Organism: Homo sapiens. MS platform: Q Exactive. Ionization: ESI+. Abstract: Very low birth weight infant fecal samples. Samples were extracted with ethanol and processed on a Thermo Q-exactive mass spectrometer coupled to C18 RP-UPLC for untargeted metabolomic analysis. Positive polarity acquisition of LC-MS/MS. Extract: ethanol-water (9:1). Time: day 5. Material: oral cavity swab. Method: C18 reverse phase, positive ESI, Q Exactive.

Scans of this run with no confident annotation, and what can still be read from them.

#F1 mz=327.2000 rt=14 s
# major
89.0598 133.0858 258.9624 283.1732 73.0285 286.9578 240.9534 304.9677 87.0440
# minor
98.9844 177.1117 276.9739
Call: [M+H]+ of C14H30O8; best candidate, uncertain: heptaethylene glycol, OCCOCCOCCOCCOCCOCCOCCO. Class: Organooxygen compounds. Confidence 0.56.
Candidates for C14H30O8 [M+H]+, with the chance of each: heptaethylene glycol, OCCOCCOCCOCCOCCOCCOCCO (0.56); none of these (0.44)
Assigned peaks: 73.0285 C3H5O2+; 87.0440 C4H7O2+; 89.0598 C4H9O2+; 133.0858 C6H13O3+; 177.1117 C8H17O4+; 283.1732 C12H27O7+ loss of C2H4O

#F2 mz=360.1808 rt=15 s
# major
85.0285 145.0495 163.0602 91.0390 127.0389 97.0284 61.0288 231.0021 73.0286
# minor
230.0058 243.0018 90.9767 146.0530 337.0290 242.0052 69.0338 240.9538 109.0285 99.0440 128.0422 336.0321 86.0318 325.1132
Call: [M+NH4]+ of C20H22O5; a weak lead is Di(propylene glycol) dibenzoate, CC(COCC(C)OC(=O)c1ccccc1)OC(=O)c1ccccc1 or something close to it. Class: Benzene and substituted derivatives. A better scan would help confirm this. Confidence 0.61.
Candidates for C20H22O5 [M+NH4]+, with the chance of each: Di(propylene glycol) dibenzoate, CC(COCC(C)OC(=O)c1ccccc1)OC(=O)c1ccccc1 (0.29); 2-(2-benzoyloxypropoxy)propyl benzoate, CC(COC(=O)c1ccccc1)OCC(C)OC(=O)c1ccccc1 (0.15); 2-(1-benzoyloxypropan-2-yloxy)propyl benzoate, CC(COC(=O)c1ccccc1)OC(C)COC(=O)c1ccccc1 (0.08); 3-(3-benzoyloxypropoxy)propyl benzoate, O=C(OCCCOCCCOC(=O)c1ccccc1)c1ccccc1 (0.04); none of these (0.44)
Assigned peaks: 61.0288 C2H5O2+; 69.0338 C4H5O+; 73.0286 C3H5O2+; 85.0285 C4H5O2+; 91.0390 C3H7O3+; 97.0284 C5H5O2+; 99.0440 C5H7O2+; 109.0285 C6H5O2+; 127.0389 C6H7O3+; 145.0495 C6H9O4+; 163.0602 C6H11O5+

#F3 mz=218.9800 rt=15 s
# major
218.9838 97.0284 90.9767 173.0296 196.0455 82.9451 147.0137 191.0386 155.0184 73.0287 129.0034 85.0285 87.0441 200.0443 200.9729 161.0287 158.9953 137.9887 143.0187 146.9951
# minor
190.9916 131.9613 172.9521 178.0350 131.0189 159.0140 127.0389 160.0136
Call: Reads as inorganic or metal-containing ion. A better scan would help confirm this. Confidence 0.78.

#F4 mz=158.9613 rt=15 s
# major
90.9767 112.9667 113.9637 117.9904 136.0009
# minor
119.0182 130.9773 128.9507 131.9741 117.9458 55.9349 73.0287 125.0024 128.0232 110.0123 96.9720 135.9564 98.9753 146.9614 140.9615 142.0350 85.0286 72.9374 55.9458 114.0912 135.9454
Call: Reads as inorganic or metal-containing ion. Confidence 0.80.

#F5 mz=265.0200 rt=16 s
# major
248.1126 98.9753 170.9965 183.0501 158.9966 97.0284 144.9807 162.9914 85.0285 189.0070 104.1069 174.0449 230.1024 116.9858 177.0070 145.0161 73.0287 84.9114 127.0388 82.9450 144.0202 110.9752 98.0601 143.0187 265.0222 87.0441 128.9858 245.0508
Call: Probably not a sample metabolite as such: calcium adduct ion, CaC11H13O3S+. Confidence 0.55.

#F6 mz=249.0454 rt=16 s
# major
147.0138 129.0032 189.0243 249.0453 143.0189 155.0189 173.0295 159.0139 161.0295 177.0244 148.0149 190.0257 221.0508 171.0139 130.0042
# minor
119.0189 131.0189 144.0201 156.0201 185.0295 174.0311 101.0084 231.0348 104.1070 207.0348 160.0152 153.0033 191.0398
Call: Losses from the precursor: CO to 221.0508, C2H4O2 to 189.0243.

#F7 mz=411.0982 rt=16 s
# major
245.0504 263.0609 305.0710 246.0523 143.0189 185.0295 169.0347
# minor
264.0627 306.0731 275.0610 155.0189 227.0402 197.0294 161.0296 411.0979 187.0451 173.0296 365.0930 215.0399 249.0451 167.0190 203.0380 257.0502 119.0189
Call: Tentative formulas, best first: C12H19N4O12+ 0.12; C19H20N2NaO5S+ 0.11.

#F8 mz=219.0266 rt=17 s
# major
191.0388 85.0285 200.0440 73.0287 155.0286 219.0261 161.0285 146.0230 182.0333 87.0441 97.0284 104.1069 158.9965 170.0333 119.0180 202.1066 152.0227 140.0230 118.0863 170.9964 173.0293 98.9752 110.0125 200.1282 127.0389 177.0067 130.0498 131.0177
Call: Fragments with one fitting formula: 130.0498 C5H8NO3+, 85.0285 C4H5O2+, 73.0287 C3H5O2+.

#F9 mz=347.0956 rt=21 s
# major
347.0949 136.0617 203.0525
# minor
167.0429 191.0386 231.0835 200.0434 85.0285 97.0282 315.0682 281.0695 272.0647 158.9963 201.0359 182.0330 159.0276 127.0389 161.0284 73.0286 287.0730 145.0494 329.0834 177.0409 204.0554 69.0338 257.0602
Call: Best ion formula, uncertain: C12H20NaO10+. A better scan would help confirm this.

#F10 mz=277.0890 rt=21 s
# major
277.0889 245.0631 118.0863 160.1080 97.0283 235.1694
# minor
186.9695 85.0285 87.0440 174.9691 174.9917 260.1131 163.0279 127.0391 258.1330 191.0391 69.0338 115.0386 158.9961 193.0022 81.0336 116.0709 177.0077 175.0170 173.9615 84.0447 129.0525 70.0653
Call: Likely formula C9H18O8 ([M+Na]+, ion C9H18NaO8+).

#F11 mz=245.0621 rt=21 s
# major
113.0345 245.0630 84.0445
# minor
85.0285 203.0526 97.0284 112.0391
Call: Best ion formula, uncertain: C8H14NaO7+. A better scan would help confirm this. Much of the strong signal is not assigned to this ion.

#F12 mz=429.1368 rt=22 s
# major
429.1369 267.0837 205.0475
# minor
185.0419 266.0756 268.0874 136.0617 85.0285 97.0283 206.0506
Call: [M+Na]+ of C17H26O11; a weak lead is COc1cc(C(O)C(O)CO)cc(OC)c1OC1OC(CO)C(O)C(O)C1O or something close to it. Class: Organooxygen compounds. Confidence 0.69.
Candidates for C17H26O11 [M+Na]+, with the chance of each: COc1cc(C(O)C(O)CO)cc(OC)c1OC1OC(CO)C(O)C(O)C1O (0.69); none of these (0.31)
Assigned peaks: 85.0285 C4H5O2+; 97.0283 C5H5O2+; 185.0419 C6H10NaO5+; 205.0475 C9H10NaO4+; 266.0756 C11H15NaO6+•; 267.0837 C11H16NaO6+; 429.1369 C17H26NaO11+ (precursor)

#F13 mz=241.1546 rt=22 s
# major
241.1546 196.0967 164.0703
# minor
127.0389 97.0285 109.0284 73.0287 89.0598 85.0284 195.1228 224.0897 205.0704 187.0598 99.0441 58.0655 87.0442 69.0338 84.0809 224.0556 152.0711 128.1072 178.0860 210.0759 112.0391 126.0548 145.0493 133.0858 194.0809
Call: Best ion formula, uncertain: C12H21N2O3+. Confidence 0.78.
Assigned peaks: 58.0655 C3H8N+; 69.0338 C4H5O+; 73.0287 C3H5O2+; 84.0809 C5H10N+; 85.0284 C4H5O2+; 87.0442 C4H7O2+; 97.0285 C5H5O2+; 99.0441 C5H7O2+; 109.0284 C6H5O2+; 112.0391 C5H6NO2+; 126.0548 C6H8NO2+; 127.0389 C6H7O3+; 128.1072 C7H14NO+; 152.0711 C8H10NO2+ loss of C4H11NO; 164.0703 C9H10NO2+ loss of C3H11NO; 178.0860 C10H12NO2+ loss of C2H9NO; 196.0967 C10H14NO3+ loss of C2H7N; 241.1546 C12H21N2O3+ (precursor)

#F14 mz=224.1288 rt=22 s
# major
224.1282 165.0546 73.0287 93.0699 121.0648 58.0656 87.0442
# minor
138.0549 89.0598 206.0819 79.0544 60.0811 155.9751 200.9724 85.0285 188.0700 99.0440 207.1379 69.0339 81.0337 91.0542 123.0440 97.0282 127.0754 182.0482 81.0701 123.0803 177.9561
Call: Best ion formula, uncertain: C12H18NO3+. Confidence 0.59.
Assigned peaks: 58.0656 C3H8N+; 60.0811 C3H10N+; 69.0339 C4H5O+; 73.0287 C3H5O2+; 79.0544 C6H7+; 81.0337 C5H5O+; 81.0701 C6H9+; 85.0285 C4H5O2+; 87.0442 C4H7O2+; 91.0542 C7H7+; 93.0699 C7H9+; 97.0282 C5H5O2+; 99.0440 C5H7O2+; 121.0648 C8H9O+; 123.0440 C7H7O2+; 123.0803 C8H11O+; 127.0754 C7H11O2+ loss of C5H7NO; 138.0549 C7H8NO2+ loss of C5H10O; 165.0546 C9H9O3+ loss of C3H9N; 224.1282 C12H18NO3+ (precursor)

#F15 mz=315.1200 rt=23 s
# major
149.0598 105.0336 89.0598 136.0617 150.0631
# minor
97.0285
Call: Fragments with one fitting formula: 89.0598 C4H9O2+.
